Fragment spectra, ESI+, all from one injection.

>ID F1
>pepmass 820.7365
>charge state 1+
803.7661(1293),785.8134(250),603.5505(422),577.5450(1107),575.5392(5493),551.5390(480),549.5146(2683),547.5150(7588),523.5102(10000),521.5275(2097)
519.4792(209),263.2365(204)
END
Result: C51H98NO6+; most likely C51H94O6 as [M+NH4]+. No structure assigned. Class: Glycerolipids. This scan alone may not settle the call. Estimated probability 0.93. Observed at 27.3 min.
Fragment ions: 521.5275 C35H69O2+; 523.5102 C34H67O3+; 551.5390 C36H71O3+; 575.5392 C38H71O3+

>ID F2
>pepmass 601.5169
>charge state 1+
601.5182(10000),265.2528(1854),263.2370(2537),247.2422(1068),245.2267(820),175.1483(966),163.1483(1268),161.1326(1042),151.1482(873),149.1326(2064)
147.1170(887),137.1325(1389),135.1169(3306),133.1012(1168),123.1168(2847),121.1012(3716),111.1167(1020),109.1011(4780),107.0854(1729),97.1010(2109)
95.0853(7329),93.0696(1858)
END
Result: C39H69O4+; most likely C39H70O5 as [M+H-H2O]+. No structure assigned. Estimated probability 0.85. Observed at 27.3 min.
Fragment ions: 93.0696 C7H9+; 95.0853 C7H11+; 97.1010 C7H13+; 107.0854 C8H11+; 109.1011 C8H13+; 111.1167 C8H15+; 121.1012 C9H13+; 123.1168 C9H15+; 133.1012 C10H13+; 135.1169 C10H15+; 137.1325 C10H17+; 147.1170 C11H15+; 149.1326 C11H17+; 151.1482 C11H19+; 161.1326 C12H17+; 163.1483 C12H19+; 175.1483 C13H19+; 245.2267 C18H29+; 247.2422 C18H31+; 263.2370 C18H31O+; 265.2528 C18H33O+; 601.5182 C39H69O4+ precursor

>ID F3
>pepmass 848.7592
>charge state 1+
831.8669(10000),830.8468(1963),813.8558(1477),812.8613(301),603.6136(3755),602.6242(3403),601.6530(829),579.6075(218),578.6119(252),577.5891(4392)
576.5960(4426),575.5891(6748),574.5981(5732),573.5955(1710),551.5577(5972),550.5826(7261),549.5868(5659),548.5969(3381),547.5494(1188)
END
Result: Best ion formula, uncertain: C53H100NO6+. What was isolated is the M+2 isotope of that ion. Observed at 27.2 min.

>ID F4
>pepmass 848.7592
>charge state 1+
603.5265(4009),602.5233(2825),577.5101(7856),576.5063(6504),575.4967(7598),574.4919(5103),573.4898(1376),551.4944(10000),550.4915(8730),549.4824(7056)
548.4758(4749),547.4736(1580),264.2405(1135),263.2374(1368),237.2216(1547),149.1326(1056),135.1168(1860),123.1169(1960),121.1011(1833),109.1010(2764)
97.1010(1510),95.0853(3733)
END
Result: Composition C53H100NO6+; not identified further. What was isolated is the M+2 isotope of that ion. Observed at 27.2 min.

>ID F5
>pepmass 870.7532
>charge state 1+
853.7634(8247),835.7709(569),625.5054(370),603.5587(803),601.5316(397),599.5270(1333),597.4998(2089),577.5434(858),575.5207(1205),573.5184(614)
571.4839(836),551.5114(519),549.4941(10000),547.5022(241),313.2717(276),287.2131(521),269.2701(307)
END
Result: Composition C55H100NO6+; not identified further. Observed at 27.2 min.

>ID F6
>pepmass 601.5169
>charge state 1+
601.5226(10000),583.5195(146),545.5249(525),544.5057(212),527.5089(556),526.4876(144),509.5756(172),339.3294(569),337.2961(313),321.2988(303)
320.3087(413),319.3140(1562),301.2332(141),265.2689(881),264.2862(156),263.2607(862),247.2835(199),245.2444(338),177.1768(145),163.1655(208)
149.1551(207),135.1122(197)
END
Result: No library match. No confident formula. Fragments with one fitting formula: 135.1122 C5H15N2O2+. Observed at 27.3 min.

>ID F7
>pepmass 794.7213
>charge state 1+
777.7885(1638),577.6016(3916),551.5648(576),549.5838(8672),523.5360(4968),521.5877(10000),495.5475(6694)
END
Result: Composition C49H96NO6+; not identified further. This scan alone may not settle the call. Estimated probability 0.96. Observed at 27.2 min.
Fragment ions: 495.5475 C34H71O+

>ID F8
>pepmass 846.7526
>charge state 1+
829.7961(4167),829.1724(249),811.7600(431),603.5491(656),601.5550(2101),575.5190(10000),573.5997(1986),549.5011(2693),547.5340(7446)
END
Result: Best ion formula, uncertain: C53H100NO6+. This scan alone may not settle the call. Observed at 27.2 min.

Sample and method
MS platform: LTQ Velos ETD
Study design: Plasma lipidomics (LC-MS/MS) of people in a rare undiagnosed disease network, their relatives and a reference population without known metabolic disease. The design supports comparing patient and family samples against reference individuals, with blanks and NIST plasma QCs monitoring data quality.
Method: LC-MS/MS lipidomics positive mode
Run type: pooled QC
Project: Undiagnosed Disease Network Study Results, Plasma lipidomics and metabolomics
